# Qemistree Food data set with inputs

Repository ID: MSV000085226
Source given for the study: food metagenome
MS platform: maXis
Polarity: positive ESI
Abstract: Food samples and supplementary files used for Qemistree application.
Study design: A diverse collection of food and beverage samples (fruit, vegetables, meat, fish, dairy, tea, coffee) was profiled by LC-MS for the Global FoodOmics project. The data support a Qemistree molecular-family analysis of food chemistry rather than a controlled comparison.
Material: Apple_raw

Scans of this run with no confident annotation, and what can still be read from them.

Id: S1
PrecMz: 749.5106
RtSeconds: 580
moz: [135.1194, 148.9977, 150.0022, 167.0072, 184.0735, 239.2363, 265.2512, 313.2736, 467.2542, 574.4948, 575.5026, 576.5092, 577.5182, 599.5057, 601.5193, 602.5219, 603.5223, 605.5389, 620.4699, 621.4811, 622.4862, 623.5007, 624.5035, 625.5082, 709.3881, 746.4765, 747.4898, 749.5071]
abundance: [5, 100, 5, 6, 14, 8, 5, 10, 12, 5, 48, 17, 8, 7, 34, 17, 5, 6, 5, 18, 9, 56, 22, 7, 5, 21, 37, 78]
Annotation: Assigned ions: 313.2736 C19H37O3+, 148.9977 C2H7NaO4P+. C41H75NaO8P+; most likely C41H75O8P as [M+Na]+. No structure assigned. Likely class: Glycerophospholipids.
Candidates for C41H75O8P [M+Na]+, with the chance of each: 0.30 CCCCCC=CCC=CCCCCCCCC(=O)OC(COC(=O)CCCCCCCC=CCCCCCCCC)COP(=O)(O)OCC; 0.08 CCC=CCC=CCC=CCCCCCCCCCC(=O)OC(COC(=O)CCCCCCCCCCCCCCC)COP(=O)(O)OCC; 0.04 CCCC=CCC=CCCCCCCCC(=O)OC(COC(=O)CCCCCCCCCC=CCCCCCCCC)COP(=O)(O)OCC; 0.58 none of these

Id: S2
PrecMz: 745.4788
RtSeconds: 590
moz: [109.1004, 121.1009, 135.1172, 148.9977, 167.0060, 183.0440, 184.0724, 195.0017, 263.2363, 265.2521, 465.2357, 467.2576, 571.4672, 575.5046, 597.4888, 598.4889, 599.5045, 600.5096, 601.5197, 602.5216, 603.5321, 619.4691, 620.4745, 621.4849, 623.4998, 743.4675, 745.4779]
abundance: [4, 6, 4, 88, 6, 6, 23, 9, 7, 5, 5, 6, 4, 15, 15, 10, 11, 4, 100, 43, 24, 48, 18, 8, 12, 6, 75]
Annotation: Fragment formulas: 603.5321 C39H71O4+, 148.9977 C2H7NaO4P+. [M+Na]+ of C41H71O8P; a weak lead is CCC=CCC=CCC=CCCCCCCCC(=O)OC(COC(=O)CCCCCCCC=CCC=CCCCCC)COP(=O)(O)OCC or something close to it.

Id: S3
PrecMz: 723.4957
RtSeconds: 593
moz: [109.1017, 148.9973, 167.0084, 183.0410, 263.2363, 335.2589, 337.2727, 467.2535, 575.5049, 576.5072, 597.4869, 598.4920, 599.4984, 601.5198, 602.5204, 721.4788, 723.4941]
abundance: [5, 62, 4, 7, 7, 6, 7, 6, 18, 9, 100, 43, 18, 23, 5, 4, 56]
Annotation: [M+Na]+ of C39H73O8P; a weak lead is CCCCCC=CCC=CCCCCCCCC(=O)OCC(COP(=O)(O)OCC)OC(=O)CCCCCCCCCCCCCCC or something close to it. Likely class: Glycerophospholipids. This scan alone may not settle the call.
Candidates for C39H73O8P [M+Na]+, with the chance of each: 0.30 1-palmitoyl-2-linoleoyl-glycero-3-phosphoethanol, CCCCCC=CCC=CCCCCCCCC(=O)OC(COC(=O)CCCCCCCCCCCCCCC)COP(=O)(O)OCC; 0.18 CCCCCC=CCC=CCCCCCCCC(=O)OCC(COP(=O)(O)OCC)OC(=O)CCCCCCCCCCCCCCC; 0.04 CCCCCC=CCC=CCCCCCCCC(=O)OC(COC(=O)C(C)CCCCCCCCCCCCC)COP(=O)(O)OCC; 0.48 none of these

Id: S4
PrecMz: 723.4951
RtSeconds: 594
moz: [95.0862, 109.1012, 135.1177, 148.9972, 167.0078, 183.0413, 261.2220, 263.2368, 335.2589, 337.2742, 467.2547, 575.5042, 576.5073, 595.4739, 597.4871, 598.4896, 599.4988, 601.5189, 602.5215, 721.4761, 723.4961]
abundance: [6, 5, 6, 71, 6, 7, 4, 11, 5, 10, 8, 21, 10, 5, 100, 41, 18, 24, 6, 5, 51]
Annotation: Assigned ions: 601.5189 C37H70NaO4+, 599.4988 C37H68NaO4+, 467.2547 C23H41NaO6P+, 337.2742 C21H37O3+, 263.2368 C18H31O+, 148.9972 C2H7NaO4P+. [M+Na]+ of C39H73O8P; a weak lead is CCCCCC=CCC=CCCCCCCCC(=O)OCC(COP(=O)(O)OCC)OC(=O)CCCCCCCCCCCCCCC or something close to it. Likely class: Glycerophospholipids.
Candidates for C39H73O8P [M+Na]+, with the chance of each: 0.30 1-palmitoyl-2-linoleoyl-glycero-3-phosphoethanol, CCCCCC=CCC=CCCCCCCCC(=O)OC(COC(=O)CCCCCCCCCCCCCCC)COP(=O)(O)OCC; 0.20 CCCCCC=CCC=CCCCCCCCC(=O)OCC(COP(=O)(O)OCC)OC(=O)CCCCCCCCCCCCCCC; 0.04 CCCCCC=CCC=CCCCCCCCC(=O)OC(COC(=O)C(C)CCCCCCCCCCCCC)COP(=O)(O)OCC; 0.46 none of these

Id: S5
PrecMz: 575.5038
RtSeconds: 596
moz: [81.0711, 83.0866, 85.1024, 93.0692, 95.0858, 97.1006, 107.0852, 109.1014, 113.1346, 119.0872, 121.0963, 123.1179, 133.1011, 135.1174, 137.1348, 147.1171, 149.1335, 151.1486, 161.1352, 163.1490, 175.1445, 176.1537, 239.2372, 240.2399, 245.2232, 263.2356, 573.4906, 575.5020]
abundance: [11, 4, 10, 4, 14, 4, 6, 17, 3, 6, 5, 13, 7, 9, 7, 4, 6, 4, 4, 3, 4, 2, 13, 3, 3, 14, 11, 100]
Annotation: Assigned ions: 263.2356 C18H31O+, 239.2372 C16H31O+, 109.1014 C8H13+, 95.0858 C7H11+. Tentative composition C37H67O4+.

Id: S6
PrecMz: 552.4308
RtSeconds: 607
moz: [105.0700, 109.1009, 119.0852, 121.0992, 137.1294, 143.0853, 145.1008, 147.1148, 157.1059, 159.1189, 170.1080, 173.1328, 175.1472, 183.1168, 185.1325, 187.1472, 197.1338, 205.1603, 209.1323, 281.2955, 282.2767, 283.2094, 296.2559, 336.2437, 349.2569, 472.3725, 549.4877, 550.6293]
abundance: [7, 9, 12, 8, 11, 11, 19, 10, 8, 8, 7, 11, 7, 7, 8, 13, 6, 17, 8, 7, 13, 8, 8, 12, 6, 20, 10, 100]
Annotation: By mass alone: 173.1328 C13H17+, 145.1008 C11H13+, 143.0853 C11H11+, 119.0852 C9H11+, 109.1009 C8H13+, 105.0700 C8H9+.

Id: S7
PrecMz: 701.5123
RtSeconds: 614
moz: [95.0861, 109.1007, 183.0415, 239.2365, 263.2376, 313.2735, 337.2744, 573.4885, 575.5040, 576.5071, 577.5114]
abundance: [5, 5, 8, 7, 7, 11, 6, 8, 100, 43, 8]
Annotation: Fragments: 575.5040 C37H67O4+, 573.4885 C37H65O4+, 313.2735 C19H37O3+, 183.0415 C5H12O5P+. C39H74O8P+; most likely C39H73O8P as [M+H]+. No structure assigned. Likely class: Glycerophospholipids.
Candidates for C39H73O8P [M+H]+, with the chance of each: 0.30 1-palmitoyl-2-linoleoyl-glycero-3-phosphoethanol, CCCCCC=CCC=CCCCCCCCC(=O)OC(COC(=O)CCCCCCCCCCCCCCC)COP(=O)(O)OCC; 0.13 CCCCCC=CCC=CCCCCCCCC(=O)OCC(COP(=O)(O)OCC)OC(=O)CCCCCCCCCCCCCCC; 0.03 CCCCCC=CCC=CCCCCCCCC(=O)OC(COC(=O)C(C)CCCCCCCCCCCCC)COP(=O)(O)OCC; 0.54 none of these

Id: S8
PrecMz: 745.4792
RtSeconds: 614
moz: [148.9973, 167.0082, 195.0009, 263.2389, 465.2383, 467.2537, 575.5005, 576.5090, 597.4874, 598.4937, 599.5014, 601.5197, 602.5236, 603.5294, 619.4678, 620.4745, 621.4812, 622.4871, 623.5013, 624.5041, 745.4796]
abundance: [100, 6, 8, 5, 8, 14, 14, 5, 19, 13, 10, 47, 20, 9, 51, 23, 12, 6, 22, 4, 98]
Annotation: C41H71NaO8P+; most likely C41H71O8P as [M+Na]+. No structure assigned. Likely class: Glycerophospholipids. This scan alone may not settle the call.
Candidates for C41H71O8P [M+Na]+, with the chance of each: 0.30 CCC=CCC=CCC=CCCCCCCCC(=O)OC(COC(=O)CCCCCCCC=CCC=CCCCCC)COP(=O)(O)OCC; 0.70 none of these

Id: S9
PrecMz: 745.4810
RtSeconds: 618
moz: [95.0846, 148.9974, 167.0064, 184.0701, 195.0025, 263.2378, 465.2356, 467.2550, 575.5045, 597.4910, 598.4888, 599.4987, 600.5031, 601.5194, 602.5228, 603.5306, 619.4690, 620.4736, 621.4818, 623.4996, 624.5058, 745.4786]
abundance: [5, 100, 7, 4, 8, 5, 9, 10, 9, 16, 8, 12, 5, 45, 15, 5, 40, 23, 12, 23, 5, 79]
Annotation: C41H71NaO8P+; most likely C41H71O8P as [M+Na]+. No structure assigned. Likely class: Glycerophospholipids. This scan alone may not settle the call.
Candidates for C41H71O8P [M+Na]+, with the chance of each: 0.30 CCC=CCC=CCC=CCCCCCCCC(=O)OC(COC(=O)CCCCCCCC=CCC=CCCCCC)COP(=O)(O)OCC; 0.70 none of these

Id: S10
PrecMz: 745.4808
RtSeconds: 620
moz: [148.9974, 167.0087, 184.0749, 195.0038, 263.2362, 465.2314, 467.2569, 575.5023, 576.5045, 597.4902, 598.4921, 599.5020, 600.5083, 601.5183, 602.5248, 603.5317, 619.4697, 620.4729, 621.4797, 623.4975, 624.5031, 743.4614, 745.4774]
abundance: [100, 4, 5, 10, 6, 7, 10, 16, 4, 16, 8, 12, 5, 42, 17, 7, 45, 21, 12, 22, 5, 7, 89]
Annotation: C41H71NaO8P+; most likely C41H71O8P as [M+Na]+. No structure assigned. This scan alone may not settle the call.
Candidates for C41H71O8P [M+Na]+, with the chance of each: 0.30 CCC=CCC=CCC=CCCCCCCCC(=O)OC(COC(=O)CCCCCCCC=CCC=CCCCCC)COP(=O)(O)OCC; 0.70 none of these

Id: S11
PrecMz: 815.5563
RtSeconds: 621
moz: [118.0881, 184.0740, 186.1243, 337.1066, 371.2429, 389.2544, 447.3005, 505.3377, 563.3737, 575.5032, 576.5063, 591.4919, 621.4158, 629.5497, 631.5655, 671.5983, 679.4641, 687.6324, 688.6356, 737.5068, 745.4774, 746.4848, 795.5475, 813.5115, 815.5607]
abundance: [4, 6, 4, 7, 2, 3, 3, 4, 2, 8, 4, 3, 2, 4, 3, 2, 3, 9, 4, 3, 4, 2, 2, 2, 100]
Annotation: Neutral losses: HF to 795.5475, C6H6 to 737.5068.

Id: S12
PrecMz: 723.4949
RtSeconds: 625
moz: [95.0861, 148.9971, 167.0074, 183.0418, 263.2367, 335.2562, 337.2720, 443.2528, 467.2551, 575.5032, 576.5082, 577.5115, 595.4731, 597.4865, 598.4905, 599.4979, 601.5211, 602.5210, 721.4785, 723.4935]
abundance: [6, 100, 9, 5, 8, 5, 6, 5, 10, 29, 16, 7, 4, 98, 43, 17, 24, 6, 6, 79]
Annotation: Peaks explained: 599.4979 C37H68NaO4+, 467.2551 C23H41NaO6P+, 263.2367 C18H31O+, 167.0074 C2H9NaO5P+, 148.9971 C2H7NaO4P+, 95.0861 C7H11+. [M+Na]+ of C39H73O8P; a weak lead is CCCCCC=CCC=CCCCCCCCC(=O)OCC(COP(=O)(O)OCC)OC(=O)CCCCCCCCCCCCCCC or something close to it. Likely class: Glycerophospholipids.
Candidates for C39H73O8P [M+Na]+, with the chance of each: 0.30 1-palmitoyl-2-linoleoyl-glycero-3-phosphoethanol, CCCCCC=CCC=CCCCCCCCC(=O)OC(COC(=O)CCCCCCCCCCCCCCC)COP(=O)(O)OCC; 0.20 CCCCCC=CCC=CCCCCCCCC(=O)OCC(COP(=O)(O)OCC)OC(=O)CCCCCCCCCCCCCCC; 0.04 CCCCCC=CCC=CCCCCCCCC(=O)OC(COC(=O)C(C)CCCCCCCCCCCCC)COP(=O)(O)OCC; 0.46 none of these

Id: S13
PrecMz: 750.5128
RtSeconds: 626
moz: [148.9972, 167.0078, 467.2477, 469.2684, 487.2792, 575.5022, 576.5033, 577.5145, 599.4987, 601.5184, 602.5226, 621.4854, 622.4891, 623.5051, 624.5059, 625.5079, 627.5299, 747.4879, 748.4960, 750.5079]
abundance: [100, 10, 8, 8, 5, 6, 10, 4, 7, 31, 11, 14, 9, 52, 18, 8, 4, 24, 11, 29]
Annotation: [M+Na]+ of C41H75O8P; a weak lead is CCCCCC=CCC=CCC=CCCCCCCC(=O)OC(COC(=O)CCCCCCCCCCCCCCC)COP(=O)(O)OCC or something close to it. Likely class: Glycerophospholipids. The selected precursor is its M+1 isotope peak.

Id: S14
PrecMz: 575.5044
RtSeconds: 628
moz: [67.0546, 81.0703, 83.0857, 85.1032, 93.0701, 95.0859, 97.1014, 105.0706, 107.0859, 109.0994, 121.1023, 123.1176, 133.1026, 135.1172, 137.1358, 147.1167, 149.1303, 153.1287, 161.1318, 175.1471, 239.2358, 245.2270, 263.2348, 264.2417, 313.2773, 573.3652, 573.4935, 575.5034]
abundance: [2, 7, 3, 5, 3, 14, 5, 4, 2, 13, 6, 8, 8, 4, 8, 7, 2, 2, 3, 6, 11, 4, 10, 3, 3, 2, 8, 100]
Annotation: Main product ions: 239.2358 C16H31O+, 95.0859 C7H11+. Tentative composition C37H67O4+.

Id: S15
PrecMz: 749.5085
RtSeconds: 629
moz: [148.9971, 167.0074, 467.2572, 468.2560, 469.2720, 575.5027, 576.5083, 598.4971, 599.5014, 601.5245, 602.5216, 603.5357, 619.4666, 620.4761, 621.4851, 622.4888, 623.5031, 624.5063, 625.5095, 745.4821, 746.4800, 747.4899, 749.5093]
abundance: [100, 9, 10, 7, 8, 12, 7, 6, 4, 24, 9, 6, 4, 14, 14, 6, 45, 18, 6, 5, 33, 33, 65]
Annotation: Fragments: 467.2572 C25H40O6P+, 148.9971 C2H7NaO4P+. C41H75NaO8P+; most likely C41H75O8P as [M+Na]+. No structure assigned. Likely class: Glycerophospholipids.
Candidates for C41H75O8P [M+Na]+, with the chance of each: 0.30 CCCCCC=CCC=CCCCCCCCC(=O)OC(COC(=O)CCCCCCCC=CCCCCCCCC)COP(=O)(O)OCC; 0.08 CCC=CCC=CCC=CCCCCCCCCCC(=O)OC(COC(=O)CCCCCCCCCCCCCCC)COP(=O)(O)OCC; 0.04 CCCC=CCC=CCCCCCCCC(=O)OC(COC(=O)CCCCCCCCCC=CCCCCCCCC)COP(=O)(O)OCC; 0.58 none of these

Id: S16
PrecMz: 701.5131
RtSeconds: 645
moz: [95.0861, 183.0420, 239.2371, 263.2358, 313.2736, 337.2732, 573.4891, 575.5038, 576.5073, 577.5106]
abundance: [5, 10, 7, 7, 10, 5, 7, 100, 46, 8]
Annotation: Fragments: 575.5038 C37H67O4+, 573.4891 C37H65O4+, 313.2736 C19H37O3+, 183.0420 C5H12O5P+. C39H74O8P+; most likely C39H73O8P as [M+H]+. No structure assigned. Likely class: Glycerophospholipids.
Candidates for C39H73O8P [M+H]+, with the chance of each: 0.30 1-palmitoyl-2-linoleoyl-glycero-3-phosphoethanol, CCCCCC=CCC=CCCCCCCCC(=O)OC(COC(=O)CCCCCCCCCCCCCCC)COP(=O)(O)OCC; 0.13 CCCCCC=CCC=CCCCCCCCC(=O)OCC(COP(=O)(O)OCC)OC(=O)CCCCCCCCCCCCCCC; 0.03 CCCCCC=CCC=CCCCCCCCC(=O)OC(COC(=O)C(C)CCCCCCCCCCCCC)COP(=O)(O)OCC; 0.54 none of these

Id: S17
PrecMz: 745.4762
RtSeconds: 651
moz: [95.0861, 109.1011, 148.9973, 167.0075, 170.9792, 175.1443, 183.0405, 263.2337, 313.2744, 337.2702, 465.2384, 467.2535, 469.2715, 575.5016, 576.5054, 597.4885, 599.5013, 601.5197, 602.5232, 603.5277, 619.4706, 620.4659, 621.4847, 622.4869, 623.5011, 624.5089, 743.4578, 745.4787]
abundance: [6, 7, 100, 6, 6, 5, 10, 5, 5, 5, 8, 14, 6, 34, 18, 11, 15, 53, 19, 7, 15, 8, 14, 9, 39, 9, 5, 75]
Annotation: Tentative composition C41H71NaO8P+. Another ion of the same compound would help confirm this.

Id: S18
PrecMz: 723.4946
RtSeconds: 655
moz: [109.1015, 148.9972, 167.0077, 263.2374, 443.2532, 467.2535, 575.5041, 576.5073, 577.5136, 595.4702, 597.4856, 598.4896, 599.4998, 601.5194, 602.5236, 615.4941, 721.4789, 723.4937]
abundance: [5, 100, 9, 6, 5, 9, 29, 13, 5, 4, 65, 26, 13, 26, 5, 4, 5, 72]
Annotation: [M+Na]+ of C39H73O8P; a weak lead is CCCCCC=CCC=CCCCCCCCC(=O)OCC(COP(=O)(O)OCC)OC(=O)CCCCCCCCCCCCCCC or something close to it. Likely class: Glycerophospholipids.
Candidates for C39H73O8P [M+Na]+, with the chance of each: 0.30 1-palmitoyl-2-linoleoyl-glycero-3-phosphoethanol, CCCCCC=CCC=CCCCCCCCC(=O)OC(COC(=O)CCCCCCCCCCCCCCC)COP(=O)(O)OCC; 0.20 CCCCCC=CCC=CCCCCCCCC(=O)OCC(COP(=O)(O)OCC)OC(=O)CCCCCCCCCCCCCCC; 0.04 CCCCCC=CCC=CCCCCCCCC(=O)OC(COC(=O)C(C)CCCCCCCCCCCCC)COP(=O)(O)OCC; 0.46 none of these

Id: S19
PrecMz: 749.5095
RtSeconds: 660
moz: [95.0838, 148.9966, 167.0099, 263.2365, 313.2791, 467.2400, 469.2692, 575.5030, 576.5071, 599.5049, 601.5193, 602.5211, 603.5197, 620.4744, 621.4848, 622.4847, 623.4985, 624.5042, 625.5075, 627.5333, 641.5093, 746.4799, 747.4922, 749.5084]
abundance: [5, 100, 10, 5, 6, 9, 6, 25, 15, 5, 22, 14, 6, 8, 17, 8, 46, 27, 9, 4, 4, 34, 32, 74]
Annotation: Fragments: 599.5049 C39H67O4+, 263.2365 C18H31O+, 148.9966 C2H7NaO4P+. C41H75NaO8P+; most likely C41H75O8P as [M+Na]+. No structure assigned. Likely class: Glycerophospholipids.
Candidates for C41H75O8P [M+Na]+, with the chance of each: 0.30 CCCCCC=CCC=CCCCCCCCC(=O)OC(COC(=O)CCCCCCCC=CCCCCCCCC)COP(=O)(O)OCC; 0.08 CCC=CCC=CCC=CCCCCCCCCCC(=O)OC(COC(=O)CCCCCCCCCCCCCCC)COP(=O)(O)OCC; 0.04 CCCC=CCC=CCCCCCCCC(=O)OC(COC(=O)CCCCCCCCCC=CCCCCCCCC)COP(=O)(O)OCC; 0.58 none of these
